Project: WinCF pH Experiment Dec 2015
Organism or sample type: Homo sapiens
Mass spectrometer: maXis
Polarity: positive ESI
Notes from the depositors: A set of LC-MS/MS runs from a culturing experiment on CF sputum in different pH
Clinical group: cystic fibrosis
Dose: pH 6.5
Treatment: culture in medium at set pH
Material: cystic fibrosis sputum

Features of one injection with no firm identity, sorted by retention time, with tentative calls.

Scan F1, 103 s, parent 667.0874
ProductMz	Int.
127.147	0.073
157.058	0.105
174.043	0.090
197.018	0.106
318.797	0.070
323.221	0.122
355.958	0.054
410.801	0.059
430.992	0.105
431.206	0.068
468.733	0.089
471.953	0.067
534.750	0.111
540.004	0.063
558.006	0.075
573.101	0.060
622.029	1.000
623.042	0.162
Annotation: Losses from the precursor: C2H7N to 622.029. By mass alone: 127.147 C9H19+.

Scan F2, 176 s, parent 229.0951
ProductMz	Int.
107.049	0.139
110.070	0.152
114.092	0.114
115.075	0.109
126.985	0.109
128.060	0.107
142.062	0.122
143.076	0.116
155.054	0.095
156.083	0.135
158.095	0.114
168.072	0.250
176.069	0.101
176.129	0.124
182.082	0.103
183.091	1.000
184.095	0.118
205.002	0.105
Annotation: Likely formula C13H12N2O2 ([M+H]+, ion C13H13N2O2+).

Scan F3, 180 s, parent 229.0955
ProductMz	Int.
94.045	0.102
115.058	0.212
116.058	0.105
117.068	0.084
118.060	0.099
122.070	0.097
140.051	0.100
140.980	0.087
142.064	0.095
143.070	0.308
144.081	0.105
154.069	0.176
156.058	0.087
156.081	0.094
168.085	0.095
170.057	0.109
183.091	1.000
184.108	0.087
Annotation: Likely formula C13H12N2O2 ([M+H]+, ion C13H13N2O2+).

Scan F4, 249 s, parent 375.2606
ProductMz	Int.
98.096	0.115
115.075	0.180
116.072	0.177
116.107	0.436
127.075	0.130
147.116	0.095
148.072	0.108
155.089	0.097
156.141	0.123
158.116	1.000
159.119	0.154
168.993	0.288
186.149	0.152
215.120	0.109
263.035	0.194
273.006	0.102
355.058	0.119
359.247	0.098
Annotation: By mass alone: 147.116 C11H15+, 116.107 C6H14NO+, 98.096 C6H12N+.

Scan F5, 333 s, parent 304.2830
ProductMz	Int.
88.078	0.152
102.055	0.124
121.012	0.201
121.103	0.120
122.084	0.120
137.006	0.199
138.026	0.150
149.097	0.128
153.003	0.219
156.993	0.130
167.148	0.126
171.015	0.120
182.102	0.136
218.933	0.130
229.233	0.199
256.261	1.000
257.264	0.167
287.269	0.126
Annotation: Ion formula C17H38NO3+; adduct and structure open. Some main peaks are unassigned, so the spectrum may be mixed.

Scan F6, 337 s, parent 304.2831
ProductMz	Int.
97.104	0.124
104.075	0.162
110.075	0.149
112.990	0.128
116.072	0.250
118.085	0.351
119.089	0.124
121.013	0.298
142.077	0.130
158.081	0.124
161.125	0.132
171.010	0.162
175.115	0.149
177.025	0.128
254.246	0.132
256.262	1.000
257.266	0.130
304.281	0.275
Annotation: Ion formula probably C17H38NO3+. Some main peaks are unassigned, so the spectrum may be mixed.

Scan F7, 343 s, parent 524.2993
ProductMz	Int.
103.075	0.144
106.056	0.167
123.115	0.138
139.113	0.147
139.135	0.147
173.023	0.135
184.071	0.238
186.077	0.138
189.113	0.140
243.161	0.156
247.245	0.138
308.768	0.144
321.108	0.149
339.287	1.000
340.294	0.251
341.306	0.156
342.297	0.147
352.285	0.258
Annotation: Ion formula probably C24H47NO9P+. This scan alone may not settle the call.
Peak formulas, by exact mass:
- 352.285 = C21H38NO3+ (C3H9O6P lost)
- 342.297 = C20H40NO3+ (C4H7O6P lost)
- 339.287 = C21H39O3+ (C3H8NO6P lost)
- 321.108 = C13H22O7P+
- 243.161 = C16H21NO+•
- 189.113 = C12H15NO+•
- 184.071 = C9H12O4+•
- 123.115 = C9H15+
- 103.075 = C5H11O2+

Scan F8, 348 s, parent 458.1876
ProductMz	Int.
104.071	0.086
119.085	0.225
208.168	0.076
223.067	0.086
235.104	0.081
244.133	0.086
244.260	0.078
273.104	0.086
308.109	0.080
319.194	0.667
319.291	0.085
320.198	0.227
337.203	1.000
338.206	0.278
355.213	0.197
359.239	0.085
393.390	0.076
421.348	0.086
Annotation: By mass alone: 119.085 C9H11+, 104.071 C4H10NO2+.

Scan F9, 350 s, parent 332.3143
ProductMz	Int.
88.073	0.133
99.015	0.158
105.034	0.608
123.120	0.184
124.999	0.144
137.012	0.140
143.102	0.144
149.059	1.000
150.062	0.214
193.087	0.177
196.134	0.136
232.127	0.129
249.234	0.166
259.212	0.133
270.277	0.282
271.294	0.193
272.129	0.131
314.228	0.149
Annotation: Ion formula probably C19H42NO3+. This scan alone may not settle the call. Some main peaks are unassigned, so the spectrum may be mixed.

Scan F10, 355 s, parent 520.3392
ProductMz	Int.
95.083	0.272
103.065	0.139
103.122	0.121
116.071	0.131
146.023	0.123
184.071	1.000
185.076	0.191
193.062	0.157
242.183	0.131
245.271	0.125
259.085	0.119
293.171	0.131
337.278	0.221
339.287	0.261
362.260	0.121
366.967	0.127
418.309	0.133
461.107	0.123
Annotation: Ion formula C26H51NO7P+; adduct and structure open. This scan alone may not settle the call.

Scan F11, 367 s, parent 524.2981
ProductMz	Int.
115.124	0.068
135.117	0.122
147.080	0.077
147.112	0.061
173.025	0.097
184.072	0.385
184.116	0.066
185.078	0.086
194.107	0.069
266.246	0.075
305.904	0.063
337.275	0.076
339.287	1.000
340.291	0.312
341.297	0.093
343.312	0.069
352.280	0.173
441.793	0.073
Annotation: Tentatively the lipid LPS 18:1 (C24H46NO9P, [M+H]+). This scan alone may not settle the call.
Peak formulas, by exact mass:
- 339.287 = C21H39O3+ (C3H8NO6P lost)
- 266.246 = C17H32NO+
- 184.072 = C5H15NO4P+
- 147.080 = C10H11O+
- 135.117 = C10H15+

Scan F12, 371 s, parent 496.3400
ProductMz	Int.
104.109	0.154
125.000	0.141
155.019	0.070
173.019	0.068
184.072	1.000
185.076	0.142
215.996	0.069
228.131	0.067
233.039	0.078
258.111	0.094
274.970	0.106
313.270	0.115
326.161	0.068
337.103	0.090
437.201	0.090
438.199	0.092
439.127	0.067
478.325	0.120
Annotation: Ion formula probably C24H51NO7P+. Likely class: Glycerophospholipids.
Peak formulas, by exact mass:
- 478.325 = C24H49NO6P+ (H2O lost)
- 184.072 = C5H15NO4P+
- 173.019 = C3H10O6P+
- 125.000 = C2H6O4P+

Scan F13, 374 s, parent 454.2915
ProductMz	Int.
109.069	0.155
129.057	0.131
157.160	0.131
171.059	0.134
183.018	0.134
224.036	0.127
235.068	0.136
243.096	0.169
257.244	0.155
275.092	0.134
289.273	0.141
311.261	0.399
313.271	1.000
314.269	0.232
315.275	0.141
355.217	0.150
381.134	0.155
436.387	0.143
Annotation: Ion formula probably C21H45NO7P+. This scan alone may not settle the call.

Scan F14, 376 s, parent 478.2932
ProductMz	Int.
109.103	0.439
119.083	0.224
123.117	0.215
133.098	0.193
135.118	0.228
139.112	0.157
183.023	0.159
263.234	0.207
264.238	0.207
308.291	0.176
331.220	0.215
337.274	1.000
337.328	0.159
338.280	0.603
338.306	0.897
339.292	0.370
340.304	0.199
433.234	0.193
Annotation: Ion formula probably C23H45NO7P+. This scan alone may not settle the call.

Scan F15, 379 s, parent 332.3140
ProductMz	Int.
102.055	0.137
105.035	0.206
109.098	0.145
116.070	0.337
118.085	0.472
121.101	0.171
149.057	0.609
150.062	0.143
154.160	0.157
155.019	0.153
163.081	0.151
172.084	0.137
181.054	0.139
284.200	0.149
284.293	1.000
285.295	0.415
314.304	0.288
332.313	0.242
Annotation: Ion formula probably C19H42NO3+. Some main peaks are unassigned, so the spectrum may be mixed.

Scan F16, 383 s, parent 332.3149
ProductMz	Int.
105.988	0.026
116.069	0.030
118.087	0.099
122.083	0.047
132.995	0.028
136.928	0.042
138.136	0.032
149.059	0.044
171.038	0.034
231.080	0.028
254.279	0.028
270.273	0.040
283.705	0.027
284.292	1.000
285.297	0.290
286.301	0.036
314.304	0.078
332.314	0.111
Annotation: Ion formula probably C19H42NO3+. This scan alone may not settle the call.
Peak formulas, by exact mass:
- 332.314 = C19H42NO3+ (precursor)
- 314.304 = C19H40NO2+ (H2O lost)
- 284.292 = C18H38NO+ (CH4O2 lost)

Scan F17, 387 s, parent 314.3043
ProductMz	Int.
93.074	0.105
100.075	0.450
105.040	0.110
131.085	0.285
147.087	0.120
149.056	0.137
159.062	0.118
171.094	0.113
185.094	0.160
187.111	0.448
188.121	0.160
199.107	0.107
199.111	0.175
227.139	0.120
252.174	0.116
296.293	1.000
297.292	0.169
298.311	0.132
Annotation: Ion formula probably C19H40NO2+. Some main peaks are unassigned, so the spectrum may be mixed.

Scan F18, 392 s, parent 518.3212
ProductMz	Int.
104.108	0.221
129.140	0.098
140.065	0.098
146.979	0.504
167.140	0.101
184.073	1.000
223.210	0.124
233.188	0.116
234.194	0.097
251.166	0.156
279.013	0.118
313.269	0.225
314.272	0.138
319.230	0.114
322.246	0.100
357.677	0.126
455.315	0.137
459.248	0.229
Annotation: Tentatively the lipid LPC 18:3 (C26H48NO7P, [M+H]+).
Peak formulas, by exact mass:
- 459.248 = C23H40O7P+ (C3H9N lost)
- 455.315 = C25H46NO4P+•
- 319.230 = C23H29N+•
- 251.166 = C18H21N+•
- 233.188 = C16H25O+
- 184.073 = C5H15NO4P+

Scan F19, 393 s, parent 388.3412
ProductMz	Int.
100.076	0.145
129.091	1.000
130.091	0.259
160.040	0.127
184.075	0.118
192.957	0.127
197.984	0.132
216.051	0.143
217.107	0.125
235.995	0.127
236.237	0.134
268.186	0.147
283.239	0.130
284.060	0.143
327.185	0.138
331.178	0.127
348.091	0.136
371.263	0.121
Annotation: Ion formula probably C22H46NO4+. This scan alone may not settle the call. Some main peaks are unassigned, so the spectrum may be mixed.

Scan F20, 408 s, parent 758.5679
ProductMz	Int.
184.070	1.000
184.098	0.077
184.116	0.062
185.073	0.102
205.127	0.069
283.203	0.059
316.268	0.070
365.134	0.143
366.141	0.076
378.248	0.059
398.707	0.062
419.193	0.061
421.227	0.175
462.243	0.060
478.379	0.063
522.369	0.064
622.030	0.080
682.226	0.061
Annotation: Ion formula probably C42H81NO8P+. This scan alone may not settle the call.

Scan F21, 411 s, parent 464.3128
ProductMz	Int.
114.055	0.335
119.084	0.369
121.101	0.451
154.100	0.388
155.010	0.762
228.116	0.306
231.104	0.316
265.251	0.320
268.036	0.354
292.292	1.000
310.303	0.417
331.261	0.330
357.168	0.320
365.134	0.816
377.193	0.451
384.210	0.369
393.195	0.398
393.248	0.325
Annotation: Ion formula probably C23H47NO6P+. This scan alone may not settle the call.

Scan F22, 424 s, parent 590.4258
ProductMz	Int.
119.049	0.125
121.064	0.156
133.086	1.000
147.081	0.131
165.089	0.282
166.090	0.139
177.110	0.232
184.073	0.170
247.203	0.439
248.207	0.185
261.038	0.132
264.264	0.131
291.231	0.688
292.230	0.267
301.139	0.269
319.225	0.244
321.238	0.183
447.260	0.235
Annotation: [M+NH4]+ of C31H56O9; best candidate, uncertain: CCCCCCCCCc1ccc(OCCOCCOCCOCCOCCOCCOCCOCCO)cc1. This scan alone may not settle the call.
Peak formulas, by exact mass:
- 447.260 = C22H39O9+ (C9H21N lost)
- 319.225 = C20H31O3+
- 291.231 = C19H31O2+
- 247.203 = C17H27O+
- 184.073 = C9H12O4+•
- 165.089 = C10H13O2+
- 121.064 = C8H9O+
- 119.049 = C8H7O+
Possible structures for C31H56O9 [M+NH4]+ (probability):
- CCCCCCCCCc1ccc(OCCOCCOCCOCCOCCOCCOCCOCCO)cc1, p=0.62
- other, p=0.38

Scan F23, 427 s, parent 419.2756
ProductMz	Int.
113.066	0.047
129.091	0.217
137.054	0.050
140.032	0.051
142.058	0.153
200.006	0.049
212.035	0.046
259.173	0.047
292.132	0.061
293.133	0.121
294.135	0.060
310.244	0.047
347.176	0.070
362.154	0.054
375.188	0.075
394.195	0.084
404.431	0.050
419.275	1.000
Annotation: Ion formula probably C25H39O5+. This scan alone may not settle the call.

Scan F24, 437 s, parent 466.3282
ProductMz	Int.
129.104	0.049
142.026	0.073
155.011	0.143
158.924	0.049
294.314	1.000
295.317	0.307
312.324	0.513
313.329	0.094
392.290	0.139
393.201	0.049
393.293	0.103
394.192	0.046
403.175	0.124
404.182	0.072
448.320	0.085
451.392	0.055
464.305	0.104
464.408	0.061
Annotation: Tentatively the lipid LPE O-18:1 (C23H48NO6P, [M+H]+).
Peak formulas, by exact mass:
- 448.320 = C23H47NO5P+ (H2O lost)
- 392.290 = C20H43NO4P+ (C3H6O2 lost)
- 312.324 = C20H42NO+ (C3H7O5P lost)
- 294.314 = C20H40N+ (C3H9O6P lost)
- 155.011 = C3H8O5P+
- 142.026 = C2H9NO4P+

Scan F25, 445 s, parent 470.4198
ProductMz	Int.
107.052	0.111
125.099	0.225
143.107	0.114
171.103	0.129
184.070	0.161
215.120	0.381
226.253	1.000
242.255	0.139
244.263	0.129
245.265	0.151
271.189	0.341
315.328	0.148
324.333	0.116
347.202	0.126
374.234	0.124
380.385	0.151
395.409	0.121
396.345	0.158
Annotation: Ion formula probably C28H56NO4+. This scan alone may not settle the call.
